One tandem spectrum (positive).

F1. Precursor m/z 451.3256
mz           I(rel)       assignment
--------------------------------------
74.0972      86           C4H12N+
83.0498      71           C5H7O+
107.0860     81           C8H11+
109.0653     85           C7H9O+
119.0859     82           C9H11+
121.0649     71           C8H9O+
145.0647     71           C10H9O+
159.0811     81           C11H11O+
213.0922     83           C14H13O2+
215.1070     73           C14H15O2+
237.1298     73
237.1572     1000
237.1826     74
267.1383     75
281.1162     76
285.1135     70
299.1281     79
323.1289     80
327.1210     72
369.1360     104
387.1485     129
415.1385     87
ID: Ion C22H44N4NaO4+, likely [2M+Na]+ of C11H22N2O2; structure open. This ion alone may not settle the call. Retention time: 240 s.

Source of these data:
Source given for the study: environmental samples
MS platform: Q Exactive HF
Preparation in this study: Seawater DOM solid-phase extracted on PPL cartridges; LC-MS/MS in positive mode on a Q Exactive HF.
Material: seawater dissolved organic matter
Extract: PPL solid-phase extraction
Setting: incubation experiment E1
Method: LC-MS/MS positive mode, Q Exactive HF
Study: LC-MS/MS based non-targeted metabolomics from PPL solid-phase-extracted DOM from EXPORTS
Keywords: DOM, LC-MS/MS
Accession: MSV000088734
